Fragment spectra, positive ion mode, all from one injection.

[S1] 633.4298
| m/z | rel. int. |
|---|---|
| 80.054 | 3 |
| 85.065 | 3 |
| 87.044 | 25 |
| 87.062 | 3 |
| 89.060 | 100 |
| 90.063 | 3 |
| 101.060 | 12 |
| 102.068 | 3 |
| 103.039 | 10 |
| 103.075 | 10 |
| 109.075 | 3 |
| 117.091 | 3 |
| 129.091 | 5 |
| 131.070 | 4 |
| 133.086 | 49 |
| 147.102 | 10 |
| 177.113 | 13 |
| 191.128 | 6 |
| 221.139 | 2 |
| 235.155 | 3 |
Low-mass fragments fit 147.102 C7H15O3+, 103.075 C5H11O2+, 103.039 C4H7O3+, 101.060 C5H9O2+, 89.060 C4H9O2+, 87.044 C4H7O2+. Commonly read as 89.060 (polyethylene glycol unit), though other structures fit. No formula scored well. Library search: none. RT = 7.8 min

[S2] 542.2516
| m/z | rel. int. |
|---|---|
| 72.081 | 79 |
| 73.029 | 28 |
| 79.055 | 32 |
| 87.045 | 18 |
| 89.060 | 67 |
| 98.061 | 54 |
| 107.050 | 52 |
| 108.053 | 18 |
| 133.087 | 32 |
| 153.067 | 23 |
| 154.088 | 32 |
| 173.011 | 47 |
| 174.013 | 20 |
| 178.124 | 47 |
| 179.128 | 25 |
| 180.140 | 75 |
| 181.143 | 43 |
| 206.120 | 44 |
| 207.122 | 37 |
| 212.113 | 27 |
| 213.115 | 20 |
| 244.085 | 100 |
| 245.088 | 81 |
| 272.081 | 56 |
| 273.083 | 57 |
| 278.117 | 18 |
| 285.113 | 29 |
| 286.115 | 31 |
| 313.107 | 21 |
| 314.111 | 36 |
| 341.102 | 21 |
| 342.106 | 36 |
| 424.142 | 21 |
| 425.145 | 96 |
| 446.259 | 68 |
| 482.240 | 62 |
Tentative composition C27H41ClNO8+. This scan alone may not settle the call. RT = 7.7 min

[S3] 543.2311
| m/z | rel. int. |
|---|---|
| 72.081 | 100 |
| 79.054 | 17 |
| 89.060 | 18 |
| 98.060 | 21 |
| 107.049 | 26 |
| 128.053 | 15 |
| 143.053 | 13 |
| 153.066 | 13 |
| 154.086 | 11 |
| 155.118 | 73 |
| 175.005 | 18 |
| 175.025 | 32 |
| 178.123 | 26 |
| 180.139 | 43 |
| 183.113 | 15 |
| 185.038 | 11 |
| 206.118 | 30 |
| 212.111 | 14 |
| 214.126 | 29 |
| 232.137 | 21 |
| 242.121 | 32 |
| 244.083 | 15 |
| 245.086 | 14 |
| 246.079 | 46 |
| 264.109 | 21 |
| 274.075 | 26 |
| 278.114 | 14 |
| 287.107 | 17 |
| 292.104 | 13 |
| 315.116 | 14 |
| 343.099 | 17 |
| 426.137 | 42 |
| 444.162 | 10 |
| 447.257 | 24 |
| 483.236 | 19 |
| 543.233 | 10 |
Likely formula C24H38N4O6S2 ([M+H]+, ion C24H39N4O6S2+). This scan alone may not settle the call. (p = 0.75). RT = 7.6 min.
Assigned peaks: 72.081: C4H10N+; 79.054: C6H7+; 98.060: C5H8NO+; 107.049: C7H7O+; 128.053: C6H10NS+; 143.053: C7H11OS+; 153.066: C7H9N2O2+; 154.086: C8H12NO2+; 155.118: C8H15N2O+; 175.005: C6H7O4S+; 178.123: C11H16NO+; 180.139: C11H18NO+; 183.113: C9H15N2O2+; 206.118: C12H16NO2+; 212.111: C11H18NOS+; 214.126: C11H20NOS+; 232.137: C11H22NO2S+; 242.121: C12H20NO2S+; 244.083: C11H18NOS2+; 245.086: C12H13N4S+; 246.079: C10H16NO4S+; 264.109: C11H22NO2S2+; 274.075: C11H16NO5S+; 278.114: C13H16N3O4+; 292.104: C12H22NO3S2+; 343.099: C11H23N2O6S2+; 444.162: C19H30N3O5S2+ loss of C5H9NO; 543.233: C24H39N4O6S2+ (precursor)
Chance of each structure for C24H38N4O6S2 [M+H]+: CC=C1NC(=O)C(CS)NC(=O)C(C(C)C)NC(=O)CC(C=CCCS)OC(=O)C(C(C)C)NC1=O (0.15); CC=C(NC=O)C(=O)NC(C(=O)OC1C=CCCSSCCNC(=O)C(C(C)C)NC(=O)C1)C(C)C (0.04); CC=C1NC(=O)C2CSSCCC=CC(CC(=O)NC(C(C)C)C(O)N2)OC(=O)C(C(C)C)NC1=O (0.03); CC=C1NC(=O)C2CSSCCCCC(CC(=O)NC(C(C)C)C(=O)N2)OC(=O)C(C(C)C)NC1=O (in silico) (0.03); other (0.75)

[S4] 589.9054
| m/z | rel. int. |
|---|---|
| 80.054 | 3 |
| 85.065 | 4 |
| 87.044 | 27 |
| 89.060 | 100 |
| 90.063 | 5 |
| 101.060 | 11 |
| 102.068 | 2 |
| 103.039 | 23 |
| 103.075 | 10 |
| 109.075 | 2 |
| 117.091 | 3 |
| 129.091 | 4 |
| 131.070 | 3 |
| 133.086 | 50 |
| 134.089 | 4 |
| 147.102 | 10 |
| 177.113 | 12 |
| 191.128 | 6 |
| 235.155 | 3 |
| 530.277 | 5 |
Low-mass fragments fit 147.102 C7H15O3+, 103.075 C5H11O2+, 103.039 C4H7O3+, 101.060 C5H9O2+, 89.060 C4H9O2+, 87.044 C4H7O2+. Commonly read as 89.060 (polyethylene glycol unit), though other structures fit. No formula scored well. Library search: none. RT = 7.8 min

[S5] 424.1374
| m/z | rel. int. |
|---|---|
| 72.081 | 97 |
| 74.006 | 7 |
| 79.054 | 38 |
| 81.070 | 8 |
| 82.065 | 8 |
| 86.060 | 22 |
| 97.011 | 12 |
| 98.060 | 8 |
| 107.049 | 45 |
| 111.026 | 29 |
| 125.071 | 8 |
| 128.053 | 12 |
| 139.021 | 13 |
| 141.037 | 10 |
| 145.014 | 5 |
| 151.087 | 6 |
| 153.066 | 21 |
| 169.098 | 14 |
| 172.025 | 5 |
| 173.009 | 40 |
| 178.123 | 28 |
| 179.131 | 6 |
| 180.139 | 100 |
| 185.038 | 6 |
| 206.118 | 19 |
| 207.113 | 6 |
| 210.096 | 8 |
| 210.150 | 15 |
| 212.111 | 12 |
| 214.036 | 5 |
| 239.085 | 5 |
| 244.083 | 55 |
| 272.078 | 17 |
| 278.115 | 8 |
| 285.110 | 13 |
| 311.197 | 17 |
Low-mass fragments fit 172.025 C6H6NO5+, 153.066 C7H9N2O2+, 151.087 C8H11N2O+, 145.014 C5H5O5+, 125.071 C6H9N2O+, 107.049 C7H7O+, 98.060 C5H8NO+, 86.060 C4H8NO+, 82.065 C5H8N+, 81.070 C6H9+, 79.054 C6H7+, 72.081 C4H10N+. Candidate ion formulas, none certain: C19H26N3O4S2+ (score 0.28, explains 96%). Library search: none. RT = 7.7 min

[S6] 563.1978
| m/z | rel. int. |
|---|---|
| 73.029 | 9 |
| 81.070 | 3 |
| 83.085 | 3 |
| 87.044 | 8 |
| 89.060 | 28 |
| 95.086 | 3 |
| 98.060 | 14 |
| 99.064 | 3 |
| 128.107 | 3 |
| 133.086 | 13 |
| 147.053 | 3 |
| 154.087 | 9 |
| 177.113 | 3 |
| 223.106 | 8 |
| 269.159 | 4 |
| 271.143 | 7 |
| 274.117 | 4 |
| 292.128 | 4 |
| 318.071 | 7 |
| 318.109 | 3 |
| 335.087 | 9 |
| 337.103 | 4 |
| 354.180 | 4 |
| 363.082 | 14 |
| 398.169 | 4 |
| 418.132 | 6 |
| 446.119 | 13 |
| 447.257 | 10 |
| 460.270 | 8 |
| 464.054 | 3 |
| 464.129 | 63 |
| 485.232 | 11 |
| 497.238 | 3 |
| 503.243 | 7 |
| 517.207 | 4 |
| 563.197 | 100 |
[M+Na]+ of C24H36N4O6S2; probably Romidepsin, CC=C1NC(=O)C2CSSCCC=CC(CC(=O)NC(C(C)C)C(=O)N2)OC(=O)C(C(C)C)NC1=O or a near isomer. (p = 0.80). RT = 7.7 min.
Assigned peaks: 73.029: C3H5O2+; 81.070: C6H9+; 83.085: C6H11+; 87.044: C4H7O2+; 95.086: C7H11+; 98.060: C5H8NO+; 128.107: C7H14NO+; 147.053: C6H8N2NaO+; 154.087: C8H12NO2+; 269.159: C10H22N4NaO3+; 274.117: C12H17N3NaO3+; 354.180: C18H25N3NaO3+; 363.082: C15H20N2NaO3S2+; 460.270: C24H36N4O5+•; 464.129: C19H27N3NaO5S2+ loss of C5H9NO; 485.232: C24H36N3NaO4S+•; 497.238: C24H34N4NaO6+ loss of H2S2; 563.197: C24H36N4NaO6S2+ (precursor)
Chance of each structure for C24H36N4O6S2 [M+Na]+: Romidepsin, CC=C1NC(=O)C2CSSCCC=CC(CC(=O)NC(C(C)C)C(=O)N2)OC(=O)C(C(C)C)NC1=O (0.24); CC=C1NC(=O)C2CSSCCC=CC(COC(=O)C(C(C)C)NC1=O)C(=O)NC(C(C)C)C(=O)N2 (0.04); other (0.72)

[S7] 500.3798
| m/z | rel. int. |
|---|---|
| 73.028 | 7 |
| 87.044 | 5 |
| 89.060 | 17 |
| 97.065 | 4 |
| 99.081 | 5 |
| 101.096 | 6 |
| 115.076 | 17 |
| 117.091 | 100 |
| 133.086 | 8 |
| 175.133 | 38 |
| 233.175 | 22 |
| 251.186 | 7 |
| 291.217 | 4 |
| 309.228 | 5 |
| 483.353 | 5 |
Likely PPG (8), CC(O)COC(C)COC(C)COC(C)COC(C)COC(C)COC(C)COC(C)CO (C24H50O9, [M+NH4]+). (p = 0.76). RT = 7.8 min.
Assigned peaks: 73.028: C3H5O2+; 87.044: C4H7O2+; 89.060: C4H9O2+ (piece *COC(C)CO); 97.065: C6H9O+; 99.081: C6H11O+; 101.096: C6H13O+; 115.076: C6H11O2+; 117.091: C6H13O2+; 175.133: C9H19O3+; 233.175: C12H25O4+; 251.186: C12H27O5+; 309.228: C15H33O6+ loss of C9H21NO3; 483.353: C24H51O9+ loss of NH3
Chance of each structure for C24H50O9 [M+NH4]+: PPG (8), CC(O)COC(C)COC(C)COC(C)COC(C)COC(C)COC(C)COC(C)CO (0.76); OCCCOCCCOCCCOCCCOCCCOCCCOCCCOCCCO (0.05); CC(O)COC(C)COC(C)COC(C)COCC(C)OCC(C)OCC(C)OCC(C)O (0.04); other (0.15)

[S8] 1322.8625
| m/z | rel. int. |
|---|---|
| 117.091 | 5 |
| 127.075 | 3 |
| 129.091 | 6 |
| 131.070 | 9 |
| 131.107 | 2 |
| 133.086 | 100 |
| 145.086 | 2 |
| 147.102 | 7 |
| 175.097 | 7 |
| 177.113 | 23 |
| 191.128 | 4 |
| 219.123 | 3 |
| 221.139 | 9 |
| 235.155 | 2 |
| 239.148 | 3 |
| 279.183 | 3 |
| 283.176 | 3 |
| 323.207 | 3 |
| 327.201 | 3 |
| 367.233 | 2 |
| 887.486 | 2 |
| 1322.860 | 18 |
Low-mass fragments fit 147.102 C7H15O3+, 131.070 C6H11O3+, 129.091 C7H13O2+, 117.091 C6H13O2+. No formula scored well. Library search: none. RT = 7.6 min

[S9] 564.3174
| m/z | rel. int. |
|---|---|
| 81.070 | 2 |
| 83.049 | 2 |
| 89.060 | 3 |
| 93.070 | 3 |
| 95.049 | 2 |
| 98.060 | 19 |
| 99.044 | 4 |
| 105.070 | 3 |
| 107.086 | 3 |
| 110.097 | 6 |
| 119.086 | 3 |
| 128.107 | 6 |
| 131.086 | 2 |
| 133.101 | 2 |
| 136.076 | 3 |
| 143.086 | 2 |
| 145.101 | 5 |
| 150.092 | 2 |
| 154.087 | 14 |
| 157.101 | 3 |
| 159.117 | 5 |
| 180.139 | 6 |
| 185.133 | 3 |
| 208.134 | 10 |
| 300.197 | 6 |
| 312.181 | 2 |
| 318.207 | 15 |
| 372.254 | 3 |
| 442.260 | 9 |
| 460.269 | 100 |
Tentatively COC(=O)CCC1CC2(CO2)C(O)C(C=CC(C)=CCC2OC(C)C(NC(=O)C=CC(C)OC(C)=O)CC2C)O1 or a related isomer (C30H45NO9, [M+H]+). (p = 0.50). RT = 7.7 min.
Assigned peaks: 98.060: C5H8NO+; 110.097: C7H12N+; 128.107: C7H14NO+; 145.101: C11H13+; 154.087: C8H12NO2+; 159.117: C12H15+; 180.139: C11H18NO+; 208.134: C12H18NO2+; 300.197: C19H26NO2+; 318.207: C19H28NO3+; 442.260: C26H36NO5+ loss of C4H10O4; 460.269: C26H38NO6+ loss of C4H8O3

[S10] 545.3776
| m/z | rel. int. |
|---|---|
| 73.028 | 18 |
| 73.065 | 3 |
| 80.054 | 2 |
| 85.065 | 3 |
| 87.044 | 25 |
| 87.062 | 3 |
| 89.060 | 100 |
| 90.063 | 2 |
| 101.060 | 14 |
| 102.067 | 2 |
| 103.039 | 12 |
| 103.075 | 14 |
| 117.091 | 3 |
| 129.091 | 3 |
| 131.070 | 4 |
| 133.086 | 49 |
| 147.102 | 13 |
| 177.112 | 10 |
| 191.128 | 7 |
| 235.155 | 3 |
Low-mass fragments fit 147.102 C7H15O3+, 103.075 C5H11O2+, 103.039 C4H7O3+, 101.060 C5H9O2+, 89.060 C4H9O2+, 87.044 C4H7O2+, 73.028 C3H5O2+. Commonly read as 89.060 (polyethylene glycol unit), though other structures fit. No formula scored well. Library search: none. RT = 7.8 min

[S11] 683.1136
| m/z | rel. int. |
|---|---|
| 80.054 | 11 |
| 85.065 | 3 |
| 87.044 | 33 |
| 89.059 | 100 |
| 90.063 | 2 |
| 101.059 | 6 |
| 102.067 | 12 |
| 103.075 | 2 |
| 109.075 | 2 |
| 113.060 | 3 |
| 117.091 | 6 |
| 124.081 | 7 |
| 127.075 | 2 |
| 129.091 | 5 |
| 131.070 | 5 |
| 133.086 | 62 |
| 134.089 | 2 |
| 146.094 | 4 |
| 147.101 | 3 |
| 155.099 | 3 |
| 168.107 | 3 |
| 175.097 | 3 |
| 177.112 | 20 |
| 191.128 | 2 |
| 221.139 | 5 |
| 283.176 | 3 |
Low-mass fragments fit 117.091 C6H13O2+, 89.059 C4H9O2+, 87.044 C4H7O2+. Commonly read as 89.059 (polyethylene glycol unit), though other structures fit. No formula scored well. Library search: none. RT = 7.6 min

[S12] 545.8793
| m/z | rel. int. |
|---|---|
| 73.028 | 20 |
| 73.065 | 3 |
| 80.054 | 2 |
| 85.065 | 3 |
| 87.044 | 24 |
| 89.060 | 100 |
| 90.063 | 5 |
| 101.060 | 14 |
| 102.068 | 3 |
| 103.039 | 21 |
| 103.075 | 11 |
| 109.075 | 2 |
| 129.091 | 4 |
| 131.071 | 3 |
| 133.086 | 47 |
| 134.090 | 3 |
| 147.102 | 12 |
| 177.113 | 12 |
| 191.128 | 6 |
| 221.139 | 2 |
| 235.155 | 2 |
Low-mass fragments fit 147.102 C7H15O3+, 103.075 C5H11O2+, 103.039 C4H7O3+, 101.060 C5H9O2+, 89.060 C4H9O2+, 87.044 C4H7O2+, 73.028 C3H5O2+. Commonly read as 89.060 (polyethylene glycol unit), though other structures fit. No formula scored well. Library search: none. RT = 7.8 min

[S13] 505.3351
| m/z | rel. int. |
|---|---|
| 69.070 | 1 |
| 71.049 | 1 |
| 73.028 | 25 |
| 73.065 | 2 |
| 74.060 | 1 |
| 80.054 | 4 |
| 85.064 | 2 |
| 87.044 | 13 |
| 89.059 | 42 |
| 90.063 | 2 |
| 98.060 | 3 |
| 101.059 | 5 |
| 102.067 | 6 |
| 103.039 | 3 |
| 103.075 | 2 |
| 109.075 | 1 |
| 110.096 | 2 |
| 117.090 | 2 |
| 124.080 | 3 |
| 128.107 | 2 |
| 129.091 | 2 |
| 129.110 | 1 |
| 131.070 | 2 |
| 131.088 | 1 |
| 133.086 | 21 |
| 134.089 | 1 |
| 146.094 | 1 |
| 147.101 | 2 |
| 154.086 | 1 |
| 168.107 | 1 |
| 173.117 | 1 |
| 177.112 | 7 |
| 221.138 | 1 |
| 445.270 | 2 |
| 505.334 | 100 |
Likely PPG (8), CC(O)COC(C)COC(C)COC(C)COC(C)COC(C)COC(C)COC(C)CO (C24H50O9, [M+Na]+). This ion alone may not settle the call. (p = 0.72). RT = 7.8 min.
Assigned peaks: 73.028: C3H5O2+; 73.065: C4H9O+; 85.064: C5H9O+; 87.044: C4H7O2+; 89.059: C4H9O2+ (piece *COC(C)CO); 101.059: C5H9O2+; 103.039: C4H7O3+; 103.075: C5H11O2+ (piece *C(C)OCC(C)O); 129.091: C7H13O2+; 131.070: C6H11O3+; 147.101: C7H15O3+ (piece *COC(C)COC(C)CO); 177.112: C8H17O4+; 505.334: C24H50NaO9+ (precursor)

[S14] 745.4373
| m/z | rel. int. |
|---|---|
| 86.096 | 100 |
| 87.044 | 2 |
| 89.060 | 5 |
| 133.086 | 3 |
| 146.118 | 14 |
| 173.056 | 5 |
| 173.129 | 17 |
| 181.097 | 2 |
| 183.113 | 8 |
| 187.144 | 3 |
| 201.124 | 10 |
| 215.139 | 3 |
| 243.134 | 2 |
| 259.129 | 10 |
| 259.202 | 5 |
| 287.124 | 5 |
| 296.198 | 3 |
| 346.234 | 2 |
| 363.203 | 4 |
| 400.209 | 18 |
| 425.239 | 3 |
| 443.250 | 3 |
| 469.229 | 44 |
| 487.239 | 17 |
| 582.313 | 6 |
Low-mass fragments fit 173.129 C8H17N2O2+, 146.118 C7H16NO2+, 89.060 C4H9O2+, 86.096 C5H12N+. Commonly read as 86.096 (leucine or isoleucine immonium), though other structures fit. No formula scored well. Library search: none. RT = 7.6 min

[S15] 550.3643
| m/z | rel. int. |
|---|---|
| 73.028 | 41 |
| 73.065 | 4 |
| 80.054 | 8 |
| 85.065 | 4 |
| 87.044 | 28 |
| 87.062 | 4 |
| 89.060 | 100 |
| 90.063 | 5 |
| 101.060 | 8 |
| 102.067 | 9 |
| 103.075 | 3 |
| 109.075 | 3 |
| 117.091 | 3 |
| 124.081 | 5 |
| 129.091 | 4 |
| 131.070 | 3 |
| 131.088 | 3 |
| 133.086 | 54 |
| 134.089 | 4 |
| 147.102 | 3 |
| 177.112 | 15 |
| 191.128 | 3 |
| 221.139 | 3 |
Low-mass fragments fit 101.060 C5H9O2+, 89.060 C4H9O2+, 87.044 C4H7O2+, 73.028 C3H5O2+. Commonly read as 89.060 (polyethylene glycol unit), though other structures fit. No formula scored well. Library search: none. RT = 7.7 min

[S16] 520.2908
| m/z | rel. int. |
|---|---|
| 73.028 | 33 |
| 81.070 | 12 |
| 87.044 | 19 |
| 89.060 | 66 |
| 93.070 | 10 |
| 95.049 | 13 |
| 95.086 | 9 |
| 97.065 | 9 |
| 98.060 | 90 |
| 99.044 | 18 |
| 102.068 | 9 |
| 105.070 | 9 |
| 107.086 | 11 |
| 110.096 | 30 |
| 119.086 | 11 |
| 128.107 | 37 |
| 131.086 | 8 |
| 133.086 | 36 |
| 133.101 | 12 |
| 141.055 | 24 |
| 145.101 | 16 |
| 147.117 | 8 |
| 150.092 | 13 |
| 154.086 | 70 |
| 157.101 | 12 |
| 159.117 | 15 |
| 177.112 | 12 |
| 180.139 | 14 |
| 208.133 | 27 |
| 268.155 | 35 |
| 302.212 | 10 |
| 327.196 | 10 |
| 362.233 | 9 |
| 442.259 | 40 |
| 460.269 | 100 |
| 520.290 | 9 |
Tentatively Spliceostatin D, C=C1CC(CC(=O)O)OC(C=CC(C)=CCC2OC(C)C(NC(=O)C=CC(C)OC(C)=O)CC2C)C1O or a related isomer (C28H41NO8, [M+H]+). (p = 0.51). RT = 7.8 min.
Assigned peaks: 73.028: C3H5O2+; 81.070: C6H9+; 87.044: C4H7O2+; 93.070: C7H9+; 95.049: C6H7O+; 95.086: C7H11+; 97.065: C6H9O+; 98.060: C5H8NO+; 99.044: C5H7O2+; 105.070: C8H9+; 107.086: C8H11+; 110.096: C7H12N+; 119.086: C9H11+; 128.107: C7H14NO+; 131.086: C10H11+; 141.055: C7H9O3+; 145.101: C11H13+; 147.117: C11H15+; 150.092: C9H12NO+; 154.086: C8H12NO2+; 157.101: C12H13+; 159.117: C12H15+; 180.139: C11H18NO+; 208.133: C12H18NO2+; 268.155: C14H22NO4+; 302.212: C19H28NO2+; 327.196: C21H27O3+ loss of C7H15NO5; 362.233: C21H32NO4+ loss of C7H10O4; 442.259: C26H36NO5+ loss of C2H6O3; 460.269: C26H38NO6+ loss of C2H4O2; 520.290: C28H42NO8+ (precursor)

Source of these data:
Organism: Burkholderia
MS platform: Orbitrap ID-X
Preparation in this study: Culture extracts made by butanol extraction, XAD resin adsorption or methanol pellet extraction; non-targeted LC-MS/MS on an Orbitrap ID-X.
Extract: XAD resin
Method: Orbitrap ID-X LC-MS/MS
Study: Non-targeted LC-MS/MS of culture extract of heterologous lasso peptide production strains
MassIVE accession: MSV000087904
